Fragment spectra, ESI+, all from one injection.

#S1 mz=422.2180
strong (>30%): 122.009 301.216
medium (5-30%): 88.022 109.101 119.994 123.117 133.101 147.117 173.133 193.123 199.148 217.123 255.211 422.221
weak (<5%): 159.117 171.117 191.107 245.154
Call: By mass alone: 173.133 C13H17+, 147.117 C11H15+, 133.101 C10H13+, 123.117 C9H15+, 109.101 C8H13+. No confident formula. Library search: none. Eluted at 9.0 min.

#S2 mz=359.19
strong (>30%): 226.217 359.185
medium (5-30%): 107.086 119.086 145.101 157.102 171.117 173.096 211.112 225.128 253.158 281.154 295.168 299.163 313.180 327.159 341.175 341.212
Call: By mass alone: 119.086 C9H11+, 107.086 C8H11+. No confident formula. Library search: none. Eluted at 9.0 min.

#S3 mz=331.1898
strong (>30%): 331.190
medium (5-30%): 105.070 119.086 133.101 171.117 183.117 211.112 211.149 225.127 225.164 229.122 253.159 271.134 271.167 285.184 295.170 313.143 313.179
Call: By mass alone: 133.101 C10H13+, 119.086 C9H11+, 105.070 C8H9+. No confident formula. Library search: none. Eluted at 9.0 min.

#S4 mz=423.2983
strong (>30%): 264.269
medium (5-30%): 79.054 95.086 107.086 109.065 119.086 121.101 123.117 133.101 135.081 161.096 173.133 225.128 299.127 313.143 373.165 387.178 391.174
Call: By mass alone: 173.133 C13H17+, 135.081 C9H11O+, 133.101 C10H13+, 123.117 C9H15+, 121.101 C9H13+, 119.086 C9H11+, 109.065 C7H9O+, 107.086 C8H11+, 95.086 C7H11+, 79.054 C6H7+. No confident formula. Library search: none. Eluted at 9.1 min.

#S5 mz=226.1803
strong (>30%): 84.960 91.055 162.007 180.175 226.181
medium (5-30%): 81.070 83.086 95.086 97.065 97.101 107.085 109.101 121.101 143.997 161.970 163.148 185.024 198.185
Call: By mass alone: 163.148 C12H19+, 121.101 C9H13+, 109.101 C8H13+, 107.085 C8H11+, 97.101 C7H13+, 97.065 C6H9O+, 95.086 C7H11+, 83.086 C6H11+, 81.070 C6H9+. No confident formula. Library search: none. Eluted at 9.1 min.

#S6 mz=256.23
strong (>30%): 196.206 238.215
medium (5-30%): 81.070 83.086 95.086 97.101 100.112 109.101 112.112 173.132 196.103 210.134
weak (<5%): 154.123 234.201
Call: No confident formula. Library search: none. Eluted at 9.1 min.

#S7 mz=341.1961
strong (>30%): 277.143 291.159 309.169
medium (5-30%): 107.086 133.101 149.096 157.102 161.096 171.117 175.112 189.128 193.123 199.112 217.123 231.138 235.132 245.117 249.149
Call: By mass alone: 133.101 C10H13+, 107.086 C8H11+. No confident formula. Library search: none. Eluted at 9.1 min.

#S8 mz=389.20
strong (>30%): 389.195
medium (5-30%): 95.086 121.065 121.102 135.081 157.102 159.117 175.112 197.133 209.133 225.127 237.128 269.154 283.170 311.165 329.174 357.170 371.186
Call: By mass alone: 159.117 C12H15+, 121.102 C9H13+, 95.086 C7H11+. No confident formula. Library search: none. Eluted at 9.1 min.

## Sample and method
Source given for the study: environmental samples
Acquired on: Q Exactive
Preparation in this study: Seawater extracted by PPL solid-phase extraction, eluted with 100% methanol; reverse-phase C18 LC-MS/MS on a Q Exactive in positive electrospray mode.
This injection: latitude and longitude as deposited: 34.85 N, 121.48 W; material: seawater dissolved organic matter; method: C18 reverse phase, positive ESI, Q Exactive; extract: PPL solid-phase extraction, methanol elution
Dataset: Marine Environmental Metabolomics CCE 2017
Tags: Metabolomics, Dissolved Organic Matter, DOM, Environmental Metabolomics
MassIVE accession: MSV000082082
